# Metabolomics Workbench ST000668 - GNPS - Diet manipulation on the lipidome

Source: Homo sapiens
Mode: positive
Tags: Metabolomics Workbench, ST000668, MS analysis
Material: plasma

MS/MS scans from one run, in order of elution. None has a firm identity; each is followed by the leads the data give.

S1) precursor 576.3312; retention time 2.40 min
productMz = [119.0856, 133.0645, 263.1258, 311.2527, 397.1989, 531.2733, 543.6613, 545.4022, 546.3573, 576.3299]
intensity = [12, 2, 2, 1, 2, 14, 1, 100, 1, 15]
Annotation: Neutral losses: C2H7N to 531.2733. By mass alone: 119.0856 C9H11+.

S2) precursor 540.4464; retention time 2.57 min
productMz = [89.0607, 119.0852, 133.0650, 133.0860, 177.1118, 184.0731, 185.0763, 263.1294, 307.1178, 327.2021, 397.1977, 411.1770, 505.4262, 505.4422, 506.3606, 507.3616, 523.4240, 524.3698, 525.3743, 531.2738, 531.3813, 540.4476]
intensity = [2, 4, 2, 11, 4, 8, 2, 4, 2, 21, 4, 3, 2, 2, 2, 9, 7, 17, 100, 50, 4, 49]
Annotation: Best ion formula, uncertain: C28H62NO8+. Much of the strong signal is not assigned to this ion.

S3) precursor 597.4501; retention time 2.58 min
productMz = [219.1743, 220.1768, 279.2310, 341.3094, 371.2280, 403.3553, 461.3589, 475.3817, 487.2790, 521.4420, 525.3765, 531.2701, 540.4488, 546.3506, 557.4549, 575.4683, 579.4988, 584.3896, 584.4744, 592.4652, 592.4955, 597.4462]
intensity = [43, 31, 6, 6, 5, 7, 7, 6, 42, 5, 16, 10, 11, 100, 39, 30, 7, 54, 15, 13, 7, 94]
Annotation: Best ion formula, uncertain: C36H62NaO5+. This ion alone may not settle the call. Much of the strong signal is not assigned to this ion.
